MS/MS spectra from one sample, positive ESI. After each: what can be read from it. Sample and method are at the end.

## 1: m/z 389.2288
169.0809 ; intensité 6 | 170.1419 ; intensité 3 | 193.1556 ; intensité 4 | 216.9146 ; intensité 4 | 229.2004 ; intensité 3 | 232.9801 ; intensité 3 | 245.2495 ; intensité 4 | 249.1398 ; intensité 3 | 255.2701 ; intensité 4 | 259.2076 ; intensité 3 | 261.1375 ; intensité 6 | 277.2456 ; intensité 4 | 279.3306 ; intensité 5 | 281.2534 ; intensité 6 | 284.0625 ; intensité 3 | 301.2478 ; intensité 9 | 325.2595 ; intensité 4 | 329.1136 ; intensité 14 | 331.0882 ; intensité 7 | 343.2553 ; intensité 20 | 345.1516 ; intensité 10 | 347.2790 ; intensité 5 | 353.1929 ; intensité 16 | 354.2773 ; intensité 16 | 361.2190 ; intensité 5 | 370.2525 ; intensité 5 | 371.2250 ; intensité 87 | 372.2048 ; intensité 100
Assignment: Best ion formula, uncertain: C21H34NaO5+. This scan alone may not settle the call. Some main peaks are unassigned, so the spectrum may be mixed. tR 178 s.

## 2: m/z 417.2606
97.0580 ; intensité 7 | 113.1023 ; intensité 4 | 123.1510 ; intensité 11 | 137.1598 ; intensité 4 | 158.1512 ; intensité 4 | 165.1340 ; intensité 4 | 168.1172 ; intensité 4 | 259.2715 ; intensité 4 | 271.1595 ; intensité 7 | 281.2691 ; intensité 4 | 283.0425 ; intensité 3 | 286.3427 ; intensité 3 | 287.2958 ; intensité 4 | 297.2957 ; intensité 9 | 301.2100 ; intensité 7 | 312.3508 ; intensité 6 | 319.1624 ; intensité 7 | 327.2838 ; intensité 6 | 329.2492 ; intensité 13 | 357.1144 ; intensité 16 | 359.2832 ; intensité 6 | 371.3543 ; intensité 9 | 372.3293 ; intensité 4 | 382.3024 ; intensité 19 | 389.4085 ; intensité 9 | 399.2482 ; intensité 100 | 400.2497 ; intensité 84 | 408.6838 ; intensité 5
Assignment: Best ion formula, uncertain: C18H42O8P+. This ion alone may not settle the call. Some main peaks are unassigned, so the spectrum may be mixed. tR 267 s.

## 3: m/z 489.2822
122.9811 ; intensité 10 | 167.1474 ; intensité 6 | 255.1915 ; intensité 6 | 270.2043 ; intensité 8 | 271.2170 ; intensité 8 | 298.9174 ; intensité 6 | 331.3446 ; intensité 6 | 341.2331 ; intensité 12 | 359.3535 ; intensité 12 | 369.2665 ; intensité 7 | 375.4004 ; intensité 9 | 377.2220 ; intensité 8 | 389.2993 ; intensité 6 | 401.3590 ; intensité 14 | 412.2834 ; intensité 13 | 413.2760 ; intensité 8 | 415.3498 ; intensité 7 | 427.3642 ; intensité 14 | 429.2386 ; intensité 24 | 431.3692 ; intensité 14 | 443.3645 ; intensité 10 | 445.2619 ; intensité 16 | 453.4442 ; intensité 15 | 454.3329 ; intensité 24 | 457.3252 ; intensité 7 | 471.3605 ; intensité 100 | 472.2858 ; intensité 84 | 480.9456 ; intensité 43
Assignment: Best ion formula, uncertain: C26H42NaO7+. Some main peaks are unassigned, so the spectrum may be mixed. tR 342 s.

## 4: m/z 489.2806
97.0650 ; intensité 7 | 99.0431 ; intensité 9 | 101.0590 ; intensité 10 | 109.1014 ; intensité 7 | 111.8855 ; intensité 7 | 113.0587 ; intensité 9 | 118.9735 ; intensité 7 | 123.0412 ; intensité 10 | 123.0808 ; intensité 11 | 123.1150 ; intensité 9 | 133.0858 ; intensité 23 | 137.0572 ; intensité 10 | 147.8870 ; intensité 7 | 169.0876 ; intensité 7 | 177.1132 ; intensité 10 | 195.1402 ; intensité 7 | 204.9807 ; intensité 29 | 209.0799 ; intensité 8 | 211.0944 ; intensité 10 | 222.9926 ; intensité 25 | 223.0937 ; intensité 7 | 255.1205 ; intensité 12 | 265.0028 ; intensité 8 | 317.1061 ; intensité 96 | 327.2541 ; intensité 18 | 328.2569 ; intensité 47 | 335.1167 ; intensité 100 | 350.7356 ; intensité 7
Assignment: By mass alone: 133.0858 C6H13O3+, 123.0808 C8H11O+, 109.1014 C8H13+, 97.0650 C6H9O+. tR 935 s.

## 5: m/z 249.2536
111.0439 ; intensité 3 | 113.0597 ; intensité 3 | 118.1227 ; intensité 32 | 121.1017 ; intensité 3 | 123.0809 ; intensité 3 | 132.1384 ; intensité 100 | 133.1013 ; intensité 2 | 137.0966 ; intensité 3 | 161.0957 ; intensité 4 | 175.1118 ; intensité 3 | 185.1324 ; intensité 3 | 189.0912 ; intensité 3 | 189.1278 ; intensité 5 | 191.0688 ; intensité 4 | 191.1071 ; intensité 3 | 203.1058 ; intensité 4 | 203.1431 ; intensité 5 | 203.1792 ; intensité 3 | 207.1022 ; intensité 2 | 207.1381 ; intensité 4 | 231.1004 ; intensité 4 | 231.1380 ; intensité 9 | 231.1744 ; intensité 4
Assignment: By mass alone: 132.1384 C7H18NO+, 118.1227 C6H16NO+. tR 1003 s.

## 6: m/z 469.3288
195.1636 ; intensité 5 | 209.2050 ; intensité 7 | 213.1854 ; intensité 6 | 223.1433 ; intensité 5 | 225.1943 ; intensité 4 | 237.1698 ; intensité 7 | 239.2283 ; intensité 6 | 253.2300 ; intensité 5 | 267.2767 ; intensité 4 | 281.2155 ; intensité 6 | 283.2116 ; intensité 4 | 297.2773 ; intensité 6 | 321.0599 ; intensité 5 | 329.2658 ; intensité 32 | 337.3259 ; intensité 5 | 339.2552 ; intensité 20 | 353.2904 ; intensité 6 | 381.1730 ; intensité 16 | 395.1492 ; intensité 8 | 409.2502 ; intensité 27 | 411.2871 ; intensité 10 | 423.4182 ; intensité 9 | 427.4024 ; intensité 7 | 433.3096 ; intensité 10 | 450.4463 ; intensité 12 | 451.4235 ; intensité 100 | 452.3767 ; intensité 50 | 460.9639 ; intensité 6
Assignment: Best ion formula, uncertain: C28H46NaO4+. This ion alone may not settle the call. tR 1005 s.

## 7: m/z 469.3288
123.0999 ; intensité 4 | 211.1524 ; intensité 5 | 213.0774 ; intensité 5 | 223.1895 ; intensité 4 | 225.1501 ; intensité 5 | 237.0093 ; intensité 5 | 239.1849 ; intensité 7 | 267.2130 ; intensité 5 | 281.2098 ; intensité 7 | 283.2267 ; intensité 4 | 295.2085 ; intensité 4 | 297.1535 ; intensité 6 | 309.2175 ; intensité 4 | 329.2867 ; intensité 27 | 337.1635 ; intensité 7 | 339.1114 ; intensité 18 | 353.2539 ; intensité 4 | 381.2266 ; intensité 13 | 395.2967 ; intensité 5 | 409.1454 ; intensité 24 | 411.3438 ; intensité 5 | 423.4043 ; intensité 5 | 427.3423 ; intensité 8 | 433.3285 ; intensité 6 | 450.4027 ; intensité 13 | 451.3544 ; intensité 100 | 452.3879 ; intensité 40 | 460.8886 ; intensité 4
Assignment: Best ion formula, uncertain: C28H46NaO4+. This ion alone may not settle the call. tR 1194 s.

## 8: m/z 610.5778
255.2326 ; intensité 12 C16H31O2+ | 283.2636 ; intensité 100 C18H35O2+ | 284.2670 ; intensité 11 | 311.2949 ; intensité 13 C20H39O2+ | 610.5781 ; intensité 29 C38H76NO4+ (precursor)
Assignment: Best ion formula, uncertain: C38H76NO4+. Estimated probability 0.82. tR 1255 s.
Structure candidates for C38H76NO4 [M]+, most likely first: 0.20 bis(2-hexadecanoyloxyethyl)-dimethylazanium, CCCCCCCCCCCCCCCC(=O)OCC[N+](C)(C)CCOC(=O)CCCCCCCCCCCCCCC; 0.80 something else

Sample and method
MS platform: LTQ Velos ETD
Sample metadata: method: LC-MS/MS lipidomics positive mode; run type: blank
Project: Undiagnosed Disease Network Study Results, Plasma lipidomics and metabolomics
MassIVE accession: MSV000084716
